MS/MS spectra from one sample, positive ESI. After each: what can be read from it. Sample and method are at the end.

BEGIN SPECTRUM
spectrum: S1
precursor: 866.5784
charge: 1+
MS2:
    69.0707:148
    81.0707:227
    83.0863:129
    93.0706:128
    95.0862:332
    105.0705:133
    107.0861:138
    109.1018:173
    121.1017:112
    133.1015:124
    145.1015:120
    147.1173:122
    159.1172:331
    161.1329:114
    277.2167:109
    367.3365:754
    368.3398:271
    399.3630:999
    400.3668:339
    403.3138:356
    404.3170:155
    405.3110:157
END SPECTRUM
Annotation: By mass alone: 161.1329 C12H17+, 159.1172 C12H15+, 147.1173 C11H15+, 145.1015 C11H13+, 133.1015 C10H13+, 121.1017 C9H13+, 109.1018 C8H13+, 107.0861 C8H11+, 105.0705 C8H9+, 95.0862 C7H11+, 93.0706 C7H9+, 83.0863 C6H11+, 81.0707 C6H9+, 69.0707 C5H9+. No confident formula. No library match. tR 15.4 min.

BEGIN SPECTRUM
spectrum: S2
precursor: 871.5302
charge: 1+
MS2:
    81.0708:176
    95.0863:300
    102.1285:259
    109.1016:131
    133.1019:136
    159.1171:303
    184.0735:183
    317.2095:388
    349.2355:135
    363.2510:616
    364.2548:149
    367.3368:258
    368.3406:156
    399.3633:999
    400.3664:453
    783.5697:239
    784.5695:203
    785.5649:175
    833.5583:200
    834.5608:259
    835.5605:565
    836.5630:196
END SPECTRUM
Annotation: Neutral losses: HCl to 835.5605. By mass alone: 133.1019 C10H13+, 109.1016 C8H13+, 102.1285 C6H16N+, 95.0863 C7H11+, 81.0708 C6H9+. No confident formula. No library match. tR 15.4 min.

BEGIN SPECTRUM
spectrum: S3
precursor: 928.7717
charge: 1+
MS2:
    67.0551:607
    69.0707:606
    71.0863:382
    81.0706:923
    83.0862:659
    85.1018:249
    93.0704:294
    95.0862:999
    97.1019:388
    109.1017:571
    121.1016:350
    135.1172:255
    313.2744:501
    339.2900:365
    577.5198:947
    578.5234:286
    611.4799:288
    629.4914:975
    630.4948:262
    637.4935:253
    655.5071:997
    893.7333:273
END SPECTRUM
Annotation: By mass alone: 135.1172 C10H15+, 121.1016 C9H13+, 109.1017 C8H13+, 97.1019 C7H13+, 95.0862 C7H11+, 93.0704 C7H9+, 85.1018 C6H13+, 83.0862 C6H11+, 81.0706 C6H9+, 71.0863 C5H11+, 69.0707 C5H9+, 67.0551 C5H7+. No confident formula. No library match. tR 15.4 min.

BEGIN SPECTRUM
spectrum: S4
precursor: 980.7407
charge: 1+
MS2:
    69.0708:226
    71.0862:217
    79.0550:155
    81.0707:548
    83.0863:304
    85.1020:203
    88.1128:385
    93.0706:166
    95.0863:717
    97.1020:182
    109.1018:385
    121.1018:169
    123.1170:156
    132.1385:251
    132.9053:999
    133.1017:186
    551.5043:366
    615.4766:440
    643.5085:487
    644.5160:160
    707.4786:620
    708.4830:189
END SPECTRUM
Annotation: By mass alone: 133.1017 C10H13+, 132.1385 C7H18NO+, 123.1170 C9H15+, 121.1018 C9H13+, 109.1018 C8H13+, 97.1020 C7H13+, 95.0863 C7H11+, 93.0706 C7H9+, 88.1128 C5H14N+, 85.1020 C6H13+, 83.0863 C6H11+, 81.0707 C6H9+, 79.0550 C6H7+, 71.0862 C5H11+, 69.0708 C5H9+. No confident formula. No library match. tR 15.4 min.

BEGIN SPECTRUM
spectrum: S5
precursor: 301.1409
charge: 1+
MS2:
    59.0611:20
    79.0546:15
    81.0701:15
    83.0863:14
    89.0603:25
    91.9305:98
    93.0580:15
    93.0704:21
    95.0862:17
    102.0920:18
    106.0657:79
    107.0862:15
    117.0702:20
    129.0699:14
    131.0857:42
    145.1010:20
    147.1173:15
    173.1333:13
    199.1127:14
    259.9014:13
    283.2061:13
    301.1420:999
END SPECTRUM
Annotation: Tentative composition C16H22NaO4+. A better scan would help confirm this. tR 15.4 min.
Fragment ions: 301.1420: C16H22NaO4+ precursor | 199.1127: C14H15O+ (loss of C2H7NaO3) | 173.1333: C13H17+ (loss of C3H5NaO4) | 147.1173: C11H15+ (loss of C5H7NaO4) | 145.1010: C11H13+ (loss of C5H9NaO4) | 131.0857: C10H11+ (loss of C6H11NaO4) | 129.0699: C10H9+ (loss of C6H13NaO4) | 117.0702: C9H9+ (loss of C7H13NaO4) | 107.0862: C8H11+ (loss of C8H11NaO4) | 95.0862: C7H11+ | 93.0704: C7H9+ | 83.0863: C6H11+ | 81.0701: C6H9+ | 79.0546: C6H7+

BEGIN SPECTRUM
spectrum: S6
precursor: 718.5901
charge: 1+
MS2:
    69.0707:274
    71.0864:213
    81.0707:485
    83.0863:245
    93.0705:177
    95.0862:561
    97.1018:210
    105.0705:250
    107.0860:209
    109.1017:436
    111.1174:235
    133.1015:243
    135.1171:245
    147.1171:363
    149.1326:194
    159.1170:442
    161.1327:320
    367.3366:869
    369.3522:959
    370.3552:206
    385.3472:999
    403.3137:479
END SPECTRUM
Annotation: Tentative composition C45H81ClNO3+. tR 15.4 min.
Fragment ions: 403.3137: C27H44Cl+ | 385.3472: C27H45O+ | 369.3522: C27H45+ | 367.3366: C27H43+ | 161.1327: C12H17+ | 159.1170: C12H15+ | 149.1326: C11H17+ | 147.1171: C11H15+ | 135.1171: C10H15+ | 133.1015: C10H13+ | 111.1174: C8H15+ | 109.1017: C8H13+ | 107.0860: C8H11+ | 105.0705: C8H9+ | 97.1018: C7H13+ | 95.0862: C7H11+ | 93.0705: C7H9+ | 83.0863: C6H11+ | 81.0707: C6H9+ | 71.0864: C5H11+ | 69.0707: C5H9+

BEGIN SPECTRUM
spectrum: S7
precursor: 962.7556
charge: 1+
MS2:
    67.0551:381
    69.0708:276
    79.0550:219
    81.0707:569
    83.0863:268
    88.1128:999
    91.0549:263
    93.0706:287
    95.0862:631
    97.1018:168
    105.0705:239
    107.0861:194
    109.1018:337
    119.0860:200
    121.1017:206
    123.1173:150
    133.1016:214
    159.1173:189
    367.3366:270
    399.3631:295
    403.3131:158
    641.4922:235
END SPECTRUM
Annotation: Tentative composition C64H100NO5+. This ion alone may not settle the call. tR 15.4 min.
Fragment ions: 641.4922: C44H65O3+ | 403.3131: C25H41NO3+• | 399.3631: C28H47O+ | 367.3366: C27H43+ | 159.1173: C12H15+ | 133.1016: C10H13+ | 123.1173: C9H15+ | 121.1017: C9H13+ | 119.0860: C9H11+ | 109.1018: C8H13+ | 107.0861: C8H11+ | 105.0705: C8H9+ | 97.1018: C7H13+ | 95.0862: C7H11+ | 93.0706: C7H9+ | 91.0549: C7H7+ | 88.1128: C5H14N+ | 83.0863: C6H11+ | 81.0707: C6H9+ | 79.0550: C6H7+ | 69.0708: C5H9+ | 67.0551: C5H7+

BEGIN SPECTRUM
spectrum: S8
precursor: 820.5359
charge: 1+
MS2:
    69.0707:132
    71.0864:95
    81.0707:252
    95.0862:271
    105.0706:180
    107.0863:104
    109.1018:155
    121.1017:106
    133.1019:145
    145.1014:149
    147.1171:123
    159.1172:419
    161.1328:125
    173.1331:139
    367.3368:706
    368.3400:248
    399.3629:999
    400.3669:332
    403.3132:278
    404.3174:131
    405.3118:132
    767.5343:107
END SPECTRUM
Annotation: By mass alone: 173.1331 C13H17+, 161.1328 C12H17+, 159.1172 C12H15+, 147.1171 C11H15+, 145.1014 C11H13+, 133.1019 C10H13+, 121.1017 C9H13+, 109.1018 C8H13+, 107.0863 C8H11+, 105.0706 C8H9+, 95.0862 C7H11+, 81.0707 C6H9+, 71.0864 C5H11+, 69.0707 C5H9+. No confident formula. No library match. tR 15.4 min.

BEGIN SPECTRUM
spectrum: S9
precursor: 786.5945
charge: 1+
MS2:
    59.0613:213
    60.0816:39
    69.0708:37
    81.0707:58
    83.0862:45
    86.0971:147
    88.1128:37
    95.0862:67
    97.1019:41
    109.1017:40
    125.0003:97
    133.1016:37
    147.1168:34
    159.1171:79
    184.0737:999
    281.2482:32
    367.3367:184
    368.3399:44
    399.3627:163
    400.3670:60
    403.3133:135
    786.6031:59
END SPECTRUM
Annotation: By mass alone: 159.1171 C12H15+, 95.0862 C7H11+, 86.0971 C5H12N+, 81.0707 C6H9+, 59.0613 C2H7N2+. No confident formula. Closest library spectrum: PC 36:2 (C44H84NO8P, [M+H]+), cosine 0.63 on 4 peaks; too weak to name it. tR 15.5 min.

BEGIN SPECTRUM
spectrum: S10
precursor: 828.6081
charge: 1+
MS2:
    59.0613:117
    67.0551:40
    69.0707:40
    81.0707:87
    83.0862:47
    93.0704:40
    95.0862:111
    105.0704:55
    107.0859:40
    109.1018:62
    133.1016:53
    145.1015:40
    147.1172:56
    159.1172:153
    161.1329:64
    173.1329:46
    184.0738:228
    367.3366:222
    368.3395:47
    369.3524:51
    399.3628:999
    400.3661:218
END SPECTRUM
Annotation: By mass alone: 161.1329 C12H17+, 159.1172 C12H15+, 147.1172 C11H15+, 133.1016 C10H13+, 109.1018 C8H13+, 105.0704 C8H9+, 95.0862 C7H11+, 81.0707 C6H9+, 59.0613 C2H7N2+. No confident formula. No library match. tR 15.5 min.

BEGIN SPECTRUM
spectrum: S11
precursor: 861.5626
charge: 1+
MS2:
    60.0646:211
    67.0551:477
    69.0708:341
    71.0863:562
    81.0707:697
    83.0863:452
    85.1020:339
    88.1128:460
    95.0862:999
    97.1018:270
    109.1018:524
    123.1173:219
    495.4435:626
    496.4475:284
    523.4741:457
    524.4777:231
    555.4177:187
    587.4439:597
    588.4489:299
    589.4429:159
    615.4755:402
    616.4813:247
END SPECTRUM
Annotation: By mass alone: 123.1173 C9H15+, 109.1018 C8H13+, 97.1018 C7H13+, 95.0862 C7H11+, 88.1128 C5H14N+, 85.1020 C6H13+, 83.0863 C6H11+, 81.0707 C6H9+, 71.0863 C5H11+, 69.0708 C5H9+, 67.0551 C5H7+. No confident formula. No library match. tR 15.5 min.

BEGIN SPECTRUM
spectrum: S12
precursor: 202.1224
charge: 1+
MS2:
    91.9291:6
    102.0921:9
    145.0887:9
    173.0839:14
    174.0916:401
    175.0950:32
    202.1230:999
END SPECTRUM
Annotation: [M+H]+ of C13H15NO; best candidate, uncertain: 6-ethoxy-2,4-dimethylquinoline, CCOc1ccc2nc(C)cc(C)c2c1. tR 15.5 min.
Possible structures for C13H15NO [M+H]+ (probability): 6-ethoxy-2,4-dimethylquinoline, CCOc1ccc2nc(C)cc(C)c2c1: 0.66 | not listed: 0.34
Fragment ions: 202.1230: C13H16NO+ precursor | 174.0916: C11H12NO+ (loss of C2H4)

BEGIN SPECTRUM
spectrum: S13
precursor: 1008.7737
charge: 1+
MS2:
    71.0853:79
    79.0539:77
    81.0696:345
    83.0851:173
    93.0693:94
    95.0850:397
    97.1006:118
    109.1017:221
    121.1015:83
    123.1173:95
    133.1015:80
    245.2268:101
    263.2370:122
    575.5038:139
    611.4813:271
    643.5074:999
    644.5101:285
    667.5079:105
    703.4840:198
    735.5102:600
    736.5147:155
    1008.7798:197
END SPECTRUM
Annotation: By mass alone: 133.1015 C10H13+, 123.1173 C9H15+, 121.1015 C9H13+, 109.1017 C8H13+, 97.1006 C7H13+, 83.0851 C6H11+, 71.0853 C5H11+. No confident formula. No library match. tR 15.5 min.

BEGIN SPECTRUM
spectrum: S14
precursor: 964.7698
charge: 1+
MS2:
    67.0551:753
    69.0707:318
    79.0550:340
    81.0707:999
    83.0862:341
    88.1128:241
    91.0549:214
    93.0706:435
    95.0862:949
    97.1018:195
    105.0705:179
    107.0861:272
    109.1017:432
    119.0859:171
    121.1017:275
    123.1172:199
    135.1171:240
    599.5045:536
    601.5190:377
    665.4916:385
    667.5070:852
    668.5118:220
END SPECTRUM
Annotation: By mass alone: 135.1171 C10H15+, 123.1172 C9H15+, 121.1017 C9H13+, 119.0859 C9H11+, 109.1017 C8H13+, 107.0861 C8H11+, 105.0705 C8H9+, 97.1018 C7H13+, 95.0862 C7H11+, 93.0706 C7H9+, 91.0549 C7H7+, 88.1128 C5H14N+, 83.0862 C6H11+, 81.0707 C6H9+, 79.0550 C6H7+, 69.0707 C5H9+, 67.0551 C5H7+. Commonly read as 91.0549 (benzyl or tropylium), though other structures fit. No confident formula. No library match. tR 15.6 min.

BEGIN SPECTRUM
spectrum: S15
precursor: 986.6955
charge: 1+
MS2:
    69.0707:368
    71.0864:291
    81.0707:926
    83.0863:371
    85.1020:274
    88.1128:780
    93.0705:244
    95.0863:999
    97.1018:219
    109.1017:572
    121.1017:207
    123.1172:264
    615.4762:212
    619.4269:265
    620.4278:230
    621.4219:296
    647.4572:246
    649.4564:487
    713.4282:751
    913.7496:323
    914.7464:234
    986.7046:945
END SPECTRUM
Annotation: By mass alone: 123.1172 C9H15+, 121.1017 C9H13+, 109.1017 C8H13+, 97.1018 C7H13+, 95.0863 C7H11+, 93.0705 C7H9+, 88.1128 C5H14N+, 85.1020 C6H13+, 83.0863 C6H11+, 81.0707 C6H9+, 71.0864 C5H11+, 69.0707 C5H9+. No confident formula. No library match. tR 15.6 min.

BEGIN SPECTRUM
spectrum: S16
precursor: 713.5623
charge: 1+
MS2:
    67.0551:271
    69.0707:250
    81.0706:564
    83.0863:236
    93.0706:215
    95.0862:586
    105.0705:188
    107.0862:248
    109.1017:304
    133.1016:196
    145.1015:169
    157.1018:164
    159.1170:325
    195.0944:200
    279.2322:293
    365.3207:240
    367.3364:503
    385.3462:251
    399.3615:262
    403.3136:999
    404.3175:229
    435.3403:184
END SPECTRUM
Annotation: By mass alone: 157.1018 C12H13+, 145.1015 C11H13+, 133.1016 C10H13+, 109.1017 C8H13+, 107.0862 C8H11+, 105.0705 C8H9+, 95.0862 C7H11+, 93.0706 C7H9+, 83.0863 C6H11+, 81.0706 C6H9+, 69.0707 C5H9+, 67.0551 C5H7+. No confident formula. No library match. tR 15.6 min.

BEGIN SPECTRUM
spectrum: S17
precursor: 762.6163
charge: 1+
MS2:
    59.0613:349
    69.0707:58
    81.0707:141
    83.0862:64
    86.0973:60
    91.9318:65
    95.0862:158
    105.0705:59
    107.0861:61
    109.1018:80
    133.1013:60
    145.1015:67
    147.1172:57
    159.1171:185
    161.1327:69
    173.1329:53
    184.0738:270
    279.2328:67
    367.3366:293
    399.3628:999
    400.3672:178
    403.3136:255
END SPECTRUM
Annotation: By mass alone: 147.1172 C11H15+, 145.1015 C11H13+, 133.1013 C10H13+, 109.1018 C8H13+, 107.0861 C8H11+, 105.0705 C8H9+, 95.0862 C7H11+, 86.0973 C5H12N+, 83.0862 C6H11+, 81.0707 C6H9+, 69.0707 C5H9+, 59.0613 C2H7N2+. No confident formula. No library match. tR 15.6 min.

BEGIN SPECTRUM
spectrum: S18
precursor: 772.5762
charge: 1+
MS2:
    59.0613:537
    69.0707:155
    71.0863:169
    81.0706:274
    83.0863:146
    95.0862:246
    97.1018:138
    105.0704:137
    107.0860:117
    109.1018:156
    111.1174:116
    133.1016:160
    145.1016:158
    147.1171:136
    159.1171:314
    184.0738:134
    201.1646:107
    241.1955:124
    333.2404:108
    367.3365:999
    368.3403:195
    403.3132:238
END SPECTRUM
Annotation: By mass alone: 147.1171 C11H15+, 145.1016 C11H13+, 133.1016 C10H13+, 111.1174 C8H15+, 109.1018 C8H13+, 107.0860 C8H11+, 105.0704 C8H9+, 97.1018 C7H13+, 95.0862 C7H11+, 83.0863 C6H11+, 81.0706 C6H9+, 71.0863 C5H11+, 69.0707 C5H9+, 59.0613 C2H7N2+. No confident formula. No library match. tR 15.6 min.

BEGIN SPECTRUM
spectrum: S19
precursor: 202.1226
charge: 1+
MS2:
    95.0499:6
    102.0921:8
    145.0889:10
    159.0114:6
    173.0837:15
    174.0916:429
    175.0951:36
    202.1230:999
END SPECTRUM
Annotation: [M+H]+ of C13H15NO; best candidate, uncertain: 6-ethoxy-2,4-dimethylquinoline, CCOc1ccc2nc(C)cc(C)c2c1. tR 15.6 min.
Possible structures for C13H15NO [M+H]+ (probability): 6-ethoxy-2,4-dimethylquinoline, CCOc1ccc2nc(C)cc(C)c2c1: 0.66 | not listed: 0.34
Fragment ions: 202.1230: C13H16NO+ precursor | 174.0916: C11H12NO+ (loss of C2H4)

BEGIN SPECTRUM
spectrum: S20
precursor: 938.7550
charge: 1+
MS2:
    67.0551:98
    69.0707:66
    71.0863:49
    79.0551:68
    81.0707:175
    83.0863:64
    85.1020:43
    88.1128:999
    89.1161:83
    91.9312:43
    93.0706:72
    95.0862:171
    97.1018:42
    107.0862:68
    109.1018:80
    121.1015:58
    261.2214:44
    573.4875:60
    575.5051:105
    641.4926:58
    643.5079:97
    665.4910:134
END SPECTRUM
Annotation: By mass alone: 121.1015 C9H13+, 109.1018 C8H13+, 107.0862 C8H11+, 95.0862 C7H11+, 93.0706 C7H9+, 88.1128 C5H14N+, 83.0863 C6H11+, 81.0707 C6H9+, 79.0551 C6H7+, 69.0707 C5H9+, 67.0551 C5H7+. No confident formula. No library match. tR 15.6 min.

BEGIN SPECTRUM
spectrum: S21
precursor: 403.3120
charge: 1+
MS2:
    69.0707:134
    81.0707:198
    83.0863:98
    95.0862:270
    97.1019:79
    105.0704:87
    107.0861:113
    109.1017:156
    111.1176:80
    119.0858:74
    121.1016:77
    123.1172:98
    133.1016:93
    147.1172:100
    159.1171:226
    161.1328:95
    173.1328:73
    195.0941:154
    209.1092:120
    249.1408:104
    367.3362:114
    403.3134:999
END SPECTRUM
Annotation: Neutral losses: HCl to 367.3362. By mass alone: 159.1171 C12H15+, 147.1172 C11H15+, 133.1016 C10H13+, 123.1172 C9H15+, 121.1016 C9H13+, 119.0858 C9H11+, 111.1176 C8H15+, 109.1017 C8H13+, 107.0861 C8H11+, 105.0704 C8H9+, 97.1019 C7H13+, 95.0862 C7H11+, 83.0863 C6H11+, 81.0707 C6H9+, 69.0707 C5H9+. Formula candidates: C28H39N2+ (score 0.19, explains 95%). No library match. tR 15.7 min.

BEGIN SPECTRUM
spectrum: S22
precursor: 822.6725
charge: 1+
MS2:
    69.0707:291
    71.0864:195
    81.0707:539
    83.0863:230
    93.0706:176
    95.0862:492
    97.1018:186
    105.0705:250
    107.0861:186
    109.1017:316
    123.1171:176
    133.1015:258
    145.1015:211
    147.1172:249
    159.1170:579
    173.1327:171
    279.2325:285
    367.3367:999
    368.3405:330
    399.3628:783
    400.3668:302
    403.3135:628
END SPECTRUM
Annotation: By mass alone: 147.1172 C11H15+, 145.1015 C11H13+, 133.1015 C10H13+, 123.1171 C9H15+, 109.1017 C8H13+, 107.0861 C8H11+, 105.0705 C8H9+, 97.1018 C7H13+, 95.0862 C7H11+, 93.0706 C7H9+, 83.0863 C6H11+, 81.0707 C6H9+, 71.0864 C5H11+, 69.0707 C5H9+. No confident formula. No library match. tR 15.7 min.

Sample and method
Species: Homo sapiens
MS platform: Q-Exactive
Preparation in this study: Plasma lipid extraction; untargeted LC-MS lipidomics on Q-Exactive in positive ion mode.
Method: positive mode LC-MS, Q-Exactive
Material: plasma
Clinical group: normal control
Title: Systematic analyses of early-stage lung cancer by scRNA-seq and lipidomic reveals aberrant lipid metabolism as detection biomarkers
